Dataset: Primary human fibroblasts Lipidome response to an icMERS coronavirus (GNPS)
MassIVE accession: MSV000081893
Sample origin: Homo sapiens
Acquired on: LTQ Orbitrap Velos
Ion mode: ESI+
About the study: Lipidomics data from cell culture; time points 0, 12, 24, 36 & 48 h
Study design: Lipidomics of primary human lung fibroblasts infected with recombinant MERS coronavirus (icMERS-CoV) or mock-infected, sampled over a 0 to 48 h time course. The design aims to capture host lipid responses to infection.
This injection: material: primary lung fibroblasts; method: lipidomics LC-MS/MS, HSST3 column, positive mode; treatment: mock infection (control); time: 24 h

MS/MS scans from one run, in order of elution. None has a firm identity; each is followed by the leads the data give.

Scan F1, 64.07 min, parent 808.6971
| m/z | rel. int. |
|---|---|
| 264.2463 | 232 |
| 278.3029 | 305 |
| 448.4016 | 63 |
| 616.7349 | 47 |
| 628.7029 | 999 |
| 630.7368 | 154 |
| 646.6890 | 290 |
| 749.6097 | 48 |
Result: The ion is C49H94NO7+. This scan alone may not settle the call.

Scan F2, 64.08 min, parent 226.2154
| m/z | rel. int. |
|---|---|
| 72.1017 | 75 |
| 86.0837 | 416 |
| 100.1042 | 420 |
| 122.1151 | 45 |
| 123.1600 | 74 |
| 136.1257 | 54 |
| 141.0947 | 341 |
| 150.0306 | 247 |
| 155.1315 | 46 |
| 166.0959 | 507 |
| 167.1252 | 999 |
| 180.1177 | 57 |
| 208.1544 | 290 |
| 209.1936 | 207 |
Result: Ion formula probably C14H28NO+. This scan alone may not settle the call. Much of the strong signal is not assigned to this ion.

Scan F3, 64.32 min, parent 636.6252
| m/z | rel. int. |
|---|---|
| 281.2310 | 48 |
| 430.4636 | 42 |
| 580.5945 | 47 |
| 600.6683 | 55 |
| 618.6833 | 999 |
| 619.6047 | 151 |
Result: Ion formula probably C41H82NO3+.

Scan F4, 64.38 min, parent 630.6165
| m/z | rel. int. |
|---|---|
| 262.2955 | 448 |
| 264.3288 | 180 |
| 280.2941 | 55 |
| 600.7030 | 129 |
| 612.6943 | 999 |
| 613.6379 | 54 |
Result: The ion is C42H80NO2+. This scan alone may not settle the call. Much of the strong signal is not assigned to this ion.

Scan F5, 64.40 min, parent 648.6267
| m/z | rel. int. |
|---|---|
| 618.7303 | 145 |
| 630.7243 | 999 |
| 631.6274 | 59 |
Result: Ion formula probably C42H82NO3+. This ion alone may not settle the call. Much of the strong signal is not assigned to this ion.

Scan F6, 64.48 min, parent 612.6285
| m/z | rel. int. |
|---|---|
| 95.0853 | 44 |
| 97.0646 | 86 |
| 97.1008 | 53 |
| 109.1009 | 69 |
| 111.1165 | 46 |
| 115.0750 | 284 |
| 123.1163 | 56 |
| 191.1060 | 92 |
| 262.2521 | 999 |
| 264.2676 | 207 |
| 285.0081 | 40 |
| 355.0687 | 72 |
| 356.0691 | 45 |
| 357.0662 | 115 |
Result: Small ions: 123.1163 C9H15+, 109.1009 C8H13+, 97.1008 C7H13+, 97.0646 C6H9O+. Candidate ion formulas, none certain: C39H82NO3+ (73% of fragment height). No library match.

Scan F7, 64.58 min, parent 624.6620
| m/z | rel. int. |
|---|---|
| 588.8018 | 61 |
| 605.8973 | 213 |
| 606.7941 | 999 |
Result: Likely inorganic or metal-containing ion. This scan alone may not settle the call. Confidence 0.78.

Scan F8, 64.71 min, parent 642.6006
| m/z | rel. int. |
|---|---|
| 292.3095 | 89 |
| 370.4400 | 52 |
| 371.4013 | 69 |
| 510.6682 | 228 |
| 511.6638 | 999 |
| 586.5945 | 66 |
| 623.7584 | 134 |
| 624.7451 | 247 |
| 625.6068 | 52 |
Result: Ion formula probably C39H80NO5+. Much of the strong signal is not assigned to this ion.

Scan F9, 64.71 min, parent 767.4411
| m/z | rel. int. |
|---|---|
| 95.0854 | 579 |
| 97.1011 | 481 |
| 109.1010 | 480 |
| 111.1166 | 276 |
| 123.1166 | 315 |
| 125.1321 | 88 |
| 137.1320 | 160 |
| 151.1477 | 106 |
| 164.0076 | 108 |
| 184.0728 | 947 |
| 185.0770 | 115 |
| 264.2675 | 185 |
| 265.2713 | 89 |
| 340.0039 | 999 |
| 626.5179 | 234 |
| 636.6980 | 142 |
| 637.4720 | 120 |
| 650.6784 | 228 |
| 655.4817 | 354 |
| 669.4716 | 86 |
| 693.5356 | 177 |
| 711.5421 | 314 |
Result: Small ions: 151.1477 C11H19+, 137.1320 C10H17+, 125.1321 C9H17+, 123.1166 C9H15+, 111.1166 C8H15+, 109.1010 C8H13+, 97.1011 C7H13+, 95.0854 C7H11+. Formula: undetermined. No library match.

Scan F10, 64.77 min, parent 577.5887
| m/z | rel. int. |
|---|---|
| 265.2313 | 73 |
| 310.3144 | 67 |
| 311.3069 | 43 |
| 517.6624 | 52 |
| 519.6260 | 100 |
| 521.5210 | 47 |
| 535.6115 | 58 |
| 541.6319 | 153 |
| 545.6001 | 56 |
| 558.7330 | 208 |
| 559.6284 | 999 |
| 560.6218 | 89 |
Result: Ion formula probably C39H77O2+. This scan alone may not settle the call.

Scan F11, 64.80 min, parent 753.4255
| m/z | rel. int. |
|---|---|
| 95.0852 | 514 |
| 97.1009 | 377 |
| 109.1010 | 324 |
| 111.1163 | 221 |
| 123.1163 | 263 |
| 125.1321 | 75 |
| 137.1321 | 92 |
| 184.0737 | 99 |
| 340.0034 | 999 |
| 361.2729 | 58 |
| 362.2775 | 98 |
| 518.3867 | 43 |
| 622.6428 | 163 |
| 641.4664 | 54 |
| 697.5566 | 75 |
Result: Small ions: 137.1321 C10H17+, 125.1321 C9H17+, 123.1163 C9H15+, 111.1163 C8H15+, 109.1010 C8H13+, 97.1009 C7H13+, 95.0852 C7H11+. Formula: undetermined. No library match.

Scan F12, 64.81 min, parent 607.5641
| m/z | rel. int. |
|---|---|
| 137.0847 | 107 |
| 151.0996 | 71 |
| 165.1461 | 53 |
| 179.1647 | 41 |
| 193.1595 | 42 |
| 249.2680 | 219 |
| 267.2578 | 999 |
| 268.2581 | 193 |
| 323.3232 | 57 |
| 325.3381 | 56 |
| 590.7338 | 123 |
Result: The ion is C39H75O4+. This scan alone may not settle the call.

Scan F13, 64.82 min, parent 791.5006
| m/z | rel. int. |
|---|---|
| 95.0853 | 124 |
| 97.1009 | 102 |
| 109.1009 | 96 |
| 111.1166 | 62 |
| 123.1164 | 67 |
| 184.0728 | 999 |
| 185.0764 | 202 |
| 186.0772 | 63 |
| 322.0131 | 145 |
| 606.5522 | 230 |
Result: Small ions: 123.1164 C9H15+, 111.1166 C8H15+, 109.1009 C8H13+, 97.1009 C7H13+, 95.0853 C7H11+. Formula: undetermined. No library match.

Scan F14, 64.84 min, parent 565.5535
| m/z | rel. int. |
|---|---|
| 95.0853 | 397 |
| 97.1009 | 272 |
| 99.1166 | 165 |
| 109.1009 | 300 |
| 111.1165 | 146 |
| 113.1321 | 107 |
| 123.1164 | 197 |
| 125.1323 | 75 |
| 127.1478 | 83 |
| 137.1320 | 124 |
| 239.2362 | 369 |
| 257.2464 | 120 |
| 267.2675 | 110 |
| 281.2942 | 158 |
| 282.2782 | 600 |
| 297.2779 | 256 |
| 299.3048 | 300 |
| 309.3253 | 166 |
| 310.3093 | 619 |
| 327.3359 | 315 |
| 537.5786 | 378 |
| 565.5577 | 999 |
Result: Small ions: 137.1320 C10H17+, 127.1478 C9H19+, 125.1323 C9H17+, 123.1164 C9H15+, 113.1321 C8H17+, 111.1165 C8H15+, 109.1009 C8H13+, 99.1166 C7H15+, 97.1009 C7H13+, 95.0853 C7H11+. Formula: undetermined. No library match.

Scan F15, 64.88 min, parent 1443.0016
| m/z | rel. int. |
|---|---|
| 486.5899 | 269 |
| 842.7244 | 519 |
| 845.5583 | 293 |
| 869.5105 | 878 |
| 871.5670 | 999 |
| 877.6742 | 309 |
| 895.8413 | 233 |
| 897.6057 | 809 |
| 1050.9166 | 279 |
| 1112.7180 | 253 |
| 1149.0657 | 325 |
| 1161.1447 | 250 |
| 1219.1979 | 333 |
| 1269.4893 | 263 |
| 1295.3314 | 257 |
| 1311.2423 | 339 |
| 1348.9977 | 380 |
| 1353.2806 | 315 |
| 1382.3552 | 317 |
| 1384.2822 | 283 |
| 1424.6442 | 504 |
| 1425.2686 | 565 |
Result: Ion formula probably C79H146NO17P2+. Much of the strong signal is not assigned to this ion.

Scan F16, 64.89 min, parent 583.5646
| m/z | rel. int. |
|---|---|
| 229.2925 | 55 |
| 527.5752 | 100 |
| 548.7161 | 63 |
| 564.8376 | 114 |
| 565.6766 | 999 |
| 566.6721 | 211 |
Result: Likely inorganic or metal-containing ion. Confidence 0.65.

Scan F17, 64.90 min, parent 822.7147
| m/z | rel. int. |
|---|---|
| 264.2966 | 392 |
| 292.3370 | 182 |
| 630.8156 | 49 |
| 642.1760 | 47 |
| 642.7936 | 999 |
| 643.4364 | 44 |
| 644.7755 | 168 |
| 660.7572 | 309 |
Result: The ion is C50H96NO7+. This scan alone may not settle the call. Much of the strong signal is not assigned to this ion.

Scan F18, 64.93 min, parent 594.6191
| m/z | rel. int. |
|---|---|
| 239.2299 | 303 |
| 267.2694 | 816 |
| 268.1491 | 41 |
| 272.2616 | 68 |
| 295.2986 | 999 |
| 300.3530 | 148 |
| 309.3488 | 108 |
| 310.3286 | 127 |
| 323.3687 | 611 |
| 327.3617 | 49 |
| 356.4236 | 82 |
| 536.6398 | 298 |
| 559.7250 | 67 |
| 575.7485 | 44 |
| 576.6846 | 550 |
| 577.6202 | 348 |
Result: Ion formula probably C39H80NO2+. This scan alone may not settle the call.

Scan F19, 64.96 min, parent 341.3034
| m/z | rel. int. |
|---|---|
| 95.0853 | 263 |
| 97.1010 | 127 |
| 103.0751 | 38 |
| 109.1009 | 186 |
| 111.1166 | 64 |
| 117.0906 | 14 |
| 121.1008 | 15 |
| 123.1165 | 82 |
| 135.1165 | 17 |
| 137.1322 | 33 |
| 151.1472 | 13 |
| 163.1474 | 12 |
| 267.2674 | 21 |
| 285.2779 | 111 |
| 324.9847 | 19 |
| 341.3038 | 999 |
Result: Probably MG 18:0, C21H42O4, as [M+H-H2O]+. Confidence 0.82.
Fragment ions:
- 341.3038 = C21H41O3+ precursor
- 285.2779 = C18H37O2+ (loss of C3H4O)
- 267.2674 = C18H35O+ (loss of C3H6O2)
- 163.1474 = C12H19+
- 151.1472 = C11H19+
- 137.1322 = C10H17+
- 135.1165 = C10H15+
- 123.1165 = C9H15+
- 121.1008 = C9H13+
- 117.0906 = C6H13O2+
- 111.1166 = C8H15+
- 109.1009 = C8H13+
- 103.0751 = C5H11O2+
- 97.1010 = C7H13+
- 95.0853 = C7H11+

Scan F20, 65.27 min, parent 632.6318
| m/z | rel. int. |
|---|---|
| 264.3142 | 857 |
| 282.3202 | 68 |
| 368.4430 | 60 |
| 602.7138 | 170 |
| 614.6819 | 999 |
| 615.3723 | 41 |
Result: The ion is C42H82NO2+. This scan alone may not settle the call. Much of the strong signal is not assigned to this ion.

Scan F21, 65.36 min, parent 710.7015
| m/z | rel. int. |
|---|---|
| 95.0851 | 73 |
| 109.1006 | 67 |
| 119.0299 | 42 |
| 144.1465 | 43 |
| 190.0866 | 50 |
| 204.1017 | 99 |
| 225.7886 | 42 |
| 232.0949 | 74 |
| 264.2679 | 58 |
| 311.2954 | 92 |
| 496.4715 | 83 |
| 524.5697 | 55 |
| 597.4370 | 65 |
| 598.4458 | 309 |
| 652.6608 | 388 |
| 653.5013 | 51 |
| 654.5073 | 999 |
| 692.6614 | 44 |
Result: Small ions: 109.1006 C8H13+, 95.0851 C7H11+. Formula: undetermined. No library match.

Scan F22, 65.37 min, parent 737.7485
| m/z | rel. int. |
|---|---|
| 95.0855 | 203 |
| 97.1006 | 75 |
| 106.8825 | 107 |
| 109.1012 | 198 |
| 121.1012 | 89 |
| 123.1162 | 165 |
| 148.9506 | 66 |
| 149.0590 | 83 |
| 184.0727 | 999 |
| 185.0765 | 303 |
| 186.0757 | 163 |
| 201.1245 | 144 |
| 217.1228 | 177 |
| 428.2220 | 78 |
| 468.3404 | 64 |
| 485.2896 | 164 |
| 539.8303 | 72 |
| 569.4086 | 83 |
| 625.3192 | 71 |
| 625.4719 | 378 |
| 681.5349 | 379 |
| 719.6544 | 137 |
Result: Small ions: 123.1162 C9H15+, 121.1012 C9H13+, 109.1012 C8H13+, 97.1006 C7H13+, 95.0855 C7H11+. Formula: undetermined. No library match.
